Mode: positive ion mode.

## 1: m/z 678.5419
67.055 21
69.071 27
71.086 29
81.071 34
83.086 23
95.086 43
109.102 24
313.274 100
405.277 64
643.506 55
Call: Neutral losses: H2O + NH3 to 643.506. Low-mass fragments fit 109.102 C8H13+, 95.086 C7H11+, 83.086 C6H11+, 81.071 C6H9+, 71.086 C5H11+, 69.071 C5H9+, 67.055 C5H7+. Elutes at 794 s.

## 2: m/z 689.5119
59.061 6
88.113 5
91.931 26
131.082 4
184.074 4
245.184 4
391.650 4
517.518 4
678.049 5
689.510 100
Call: The ion is C43H70NaO5+. This ion alone may not settle the call. Elutes at 797 s.

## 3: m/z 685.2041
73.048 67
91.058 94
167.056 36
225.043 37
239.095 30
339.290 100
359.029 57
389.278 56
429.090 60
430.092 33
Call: Reads as siloxane background ion. This scan alone may not settle the call. Confidence 0.90. Elutes at 797 s.

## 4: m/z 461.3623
57.071 71 C4H9+
59.061 74
71.086 92 C5H11+
85.102 100 C6H13+
88.113 5
91.930 22
99.118 12 C7H15+
149.024 95 C8H5O3+
Call: [M+H]+ of C29H48O4; a weak lead is CC(C)CCCCCCCCOC(=O)c1ccccc1C(=O)OCCCCCCCC(C)C or something close to it. Likely class: Benzene and substituted derivatives. Confidence 0.51. Elutes at 798 s.
Ranked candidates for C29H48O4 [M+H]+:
CC(C)CCCCCCCCOC(=O)c1ccccc1C(=O)OCCCCCCCC(C)C 0.10
1-O-decyl 2-O-undecyl benzene-1,2-dicarboxylate, CCCCCCCCCCCOC(=O)c1ccccc1C(=O)OCCCCCCCCCC 0.08
CC(C)CCCCCCCCCCOC(=O)c1ccccc1C(=O)OCCCCCC(C)C 0.05
1-O-decyl 2-O-(9-methyldecyl) benzene-1,2-dicarboxylate, CCCCCCCCCCOC(=O)c1ccccc1C(=O)OCCCCCCCCC(C)C 0.04
2-O-(8-methylnonyl) 1-O-undecyl benzene-1,2-dicarboxylate, CCCCCCCCCCCOC(=O)c1ccccc1C(=O)OCCCCCCCC(C)C 0.03
none of these 0.70

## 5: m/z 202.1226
174.092 43 C11H12NO+ (C2H4 lost)
175.095 4
202.123 100 precursor
Call: Tentatively 6-ethoxy-2,4-dimethylquinoline, CCOc1ccc2nc(C)cc(C)c2c1 (C13H15NO, [M+H]+). Likely class: Quinolines and derivatives. Confidence 0.67. Elutes at 799 s.
Ranked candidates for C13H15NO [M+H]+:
6-ethoxy-2,4-dimethylquinoline, CCOc1ccc2nc(C)cc(C)c2c1 0.67
none of these 0.33

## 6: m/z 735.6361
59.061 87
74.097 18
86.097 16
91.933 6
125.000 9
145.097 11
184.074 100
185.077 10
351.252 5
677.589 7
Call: Low-mass fragments fit 145.097 C6H13N2O2+, 86.097 C5H12N+, 74.097 C4H12N+, 59.061 C2H7N2+. Elutes at 801 s.

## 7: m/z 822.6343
59.061 4
60.082 5 C3H10N+
86.097 22 C5H12N+
125.000 11 C2H6O4P+
184.074 100 C5H15NO4P+
185.077 5
236.150 4
822.643 7 precursor
Call: Likely the lipid PC O-40:5 (C48H88NO7P, [M+H]+). Confidence 0.88. Elutes at 801 s.

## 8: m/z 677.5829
59.061 6 C2H7N2+
82.066 16 C5H8N+
100.077 5 C5H10NO+
145.098 100 C6H13N2O2+
363.302 5 C22H39N2O2+
381.314 35 C22H41N2O3+
399.322 15 C22H43N2O4+
677.580 16 precursor
Call: Tentative composition C41H77N2O5+. This ion alone may not settle the call. Confidence 0.64. Elutes at 801 s.

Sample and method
Organism or sample type: Homo sapiens
MS platform: Q-Exactive
Preparation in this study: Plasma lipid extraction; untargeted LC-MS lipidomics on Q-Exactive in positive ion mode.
Clinical group: early-stage lung cancer
Method: positive mode LC-MS, Q-Exactive
Material: plasma
Data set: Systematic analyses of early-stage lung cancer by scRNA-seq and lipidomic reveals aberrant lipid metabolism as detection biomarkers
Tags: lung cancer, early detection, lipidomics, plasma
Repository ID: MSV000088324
